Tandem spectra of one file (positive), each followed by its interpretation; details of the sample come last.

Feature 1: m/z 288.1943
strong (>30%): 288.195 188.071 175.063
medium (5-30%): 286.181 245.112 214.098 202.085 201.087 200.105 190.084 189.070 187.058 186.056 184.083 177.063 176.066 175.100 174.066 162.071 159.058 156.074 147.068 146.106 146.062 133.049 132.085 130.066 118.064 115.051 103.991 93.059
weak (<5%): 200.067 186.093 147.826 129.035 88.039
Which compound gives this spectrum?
Tentative composition C18H26NO2+. Likely class: Quinolines and derivatives. (p = 0.81). Retention 12.4 min.
Peak formulas, by exact mass: 88.039 C3H6NO2+; 118.064 C8H8N+; 188.071 C11H10NO2+; 200.105 C13H14NO+ (C5H12O lost); 202.085 C12H12NO2+ (C6H14 lost); 288.195 precursor

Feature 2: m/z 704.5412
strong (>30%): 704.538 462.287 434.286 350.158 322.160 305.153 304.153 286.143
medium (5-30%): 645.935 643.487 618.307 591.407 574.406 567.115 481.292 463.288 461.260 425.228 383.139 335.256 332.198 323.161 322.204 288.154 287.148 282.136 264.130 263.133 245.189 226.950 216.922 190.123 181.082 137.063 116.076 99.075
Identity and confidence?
Candidate ion formulas, none certain: C42H74NO7+ 0.13. Retention 12.8 min.

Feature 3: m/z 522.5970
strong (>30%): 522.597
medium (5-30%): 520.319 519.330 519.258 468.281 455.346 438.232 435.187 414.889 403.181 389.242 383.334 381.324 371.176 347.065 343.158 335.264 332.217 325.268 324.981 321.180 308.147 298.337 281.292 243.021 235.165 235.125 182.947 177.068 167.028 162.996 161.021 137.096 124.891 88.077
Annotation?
Tentative composition C36H76N+. Much of the strong signal is not assigned to this ion. Retention 13.0 min.

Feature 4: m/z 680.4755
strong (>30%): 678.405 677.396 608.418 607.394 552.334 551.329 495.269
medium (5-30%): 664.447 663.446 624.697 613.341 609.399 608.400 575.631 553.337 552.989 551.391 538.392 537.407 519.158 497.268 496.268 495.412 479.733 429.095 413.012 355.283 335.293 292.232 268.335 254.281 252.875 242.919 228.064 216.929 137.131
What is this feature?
Tentative composition C42H67NO4P+. This scan alone may not settle the call. Retention 13.0 min.

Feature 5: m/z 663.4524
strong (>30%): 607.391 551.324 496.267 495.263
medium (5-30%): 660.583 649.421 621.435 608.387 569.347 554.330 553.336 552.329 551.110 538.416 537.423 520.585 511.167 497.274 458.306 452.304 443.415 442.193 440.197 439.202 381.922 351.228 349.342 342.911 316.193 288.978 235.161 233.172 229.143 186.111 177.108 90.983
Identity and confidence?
Likely Tris(2,4-di-tert-butylphenyl)phosphate, CC(C)(C)c1ccc(OP(=O)(Oc2ccc(C(C)(C)C)cc2C(C)(C)C)Oc2ccc(C(C)(C)C)cc2C(C)(C)C)c(C(C)(C)C)c1 or a close isomer (C42H63O4P, [M+H]+). (p = 0.73). Retention 13.0 min.
Peak formulas, by exact mass: 439.202 C26H32O4P+; 495.263 C30H40O4P+; 551.324 C34H48O4P+; 607.391 C38H56O4P+ (C4H8 lost)
Chance of each structure for C42H63O4P [M+H]+: Tris(2,4-di-tert-butylphenyl)phosphate, CC(C)(C)c1ccc(OP(=O)(Oc2ccc(C(C)(C)C)cc2C(C)(C)C)Oc2ccc(C(C)(C)C)cc2C(C)(C)C)c(C(C)(C)C)c1, p=0.50; tris(3,4-ditert-butylphenyl) phosphate, CC(C)(C)c1ccc(OP(=O)(Oc2ccc(C(C)(C)C)c(C(C)(C)C)c2)Oc2ccc(C(C)(C)C)c(C(C)(C)C)c2)cc1C(C)(C)C, p=0.04; tris(2,5-ditert-butylphenyl) phosphate, CC(C)(C)c1ccc(C(C)(C)C)c(OP(=O)(Oc2cc(C(C)(C)C)ccc2C(C)(C)C)Oc2cc(C(C)(C)C)ccc2C(C)(C)C)c1, p=0.03; tris(3,5-ditert-butylphenyl) phosphate, CC(C)(C)c1cc(OP(=O)(Oc2cc(C(C)(C)C)cc(C(C)(C)C)c2)Oc2cc(C(C)(C)C)cc(C(C)(C)C)c2)cc(C(C)(C)C)c1, p=0.03; none of these, p=0.40

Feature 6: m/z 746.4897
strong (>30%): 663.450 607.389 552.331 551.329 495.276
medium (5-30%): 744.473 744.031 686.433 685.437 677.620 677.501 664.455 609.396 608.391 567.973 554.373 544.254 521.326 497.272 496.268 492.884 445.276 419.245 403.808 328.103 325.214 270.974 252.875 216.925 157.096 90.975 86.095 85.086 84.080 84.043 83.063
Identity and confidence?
Low-mass fragments fit 86.095 C5H12N+, 84.080 C5H10N+. Retention 13.1 min.

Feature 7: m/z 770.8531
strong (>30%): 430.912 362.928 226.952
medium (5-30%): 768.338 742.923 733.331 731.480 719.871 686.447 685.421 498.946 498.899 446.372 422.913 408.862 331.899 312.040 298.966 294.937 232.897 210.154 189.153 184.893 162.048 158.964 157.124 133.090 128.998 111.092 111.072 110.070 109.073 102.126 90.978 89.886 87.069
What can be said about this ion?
Probably not a sample metabolite as such: salt cluster ion, C11H7O18F6Na10+. This scan alone may not settle the call. (p = 0.88). Retention 13.2 min.

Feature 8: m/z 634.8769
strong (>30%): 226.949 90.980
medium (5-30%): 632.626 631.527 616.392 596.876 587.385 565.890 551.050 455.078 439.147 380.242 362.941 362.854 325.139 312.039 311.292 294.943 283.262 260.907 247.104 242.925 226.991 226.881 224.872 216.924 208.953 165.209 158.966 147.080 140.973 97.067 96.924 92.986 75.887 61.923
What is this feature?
Reads as inorganic or metal-containing ion. This scan alone may not settle the call. (p = 0.78). Retention 13.2 min.

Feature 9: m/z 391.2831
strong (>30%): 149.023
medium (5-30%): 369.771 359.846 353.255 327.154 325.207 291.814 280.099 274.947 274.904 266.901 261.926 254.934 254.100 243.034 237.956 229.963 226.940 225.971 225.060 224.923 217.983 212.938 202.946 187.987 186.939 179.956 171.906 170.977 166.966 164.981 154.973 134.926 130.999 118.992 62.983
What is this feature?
Tentative composition C24H39O4+. Much of the strong signal is not assigned to this ion. Retention 13.8 min.

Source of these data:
Species: Staphylococcus aureus
MS platform: maXis
Preparation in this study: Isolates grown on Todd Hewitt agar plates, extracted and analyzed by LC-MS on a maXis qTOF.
Medium: Todd Hewitt agar
Material: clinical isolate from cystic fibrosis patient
Study: CF Strains Todd Hewitt Agar
MassIVE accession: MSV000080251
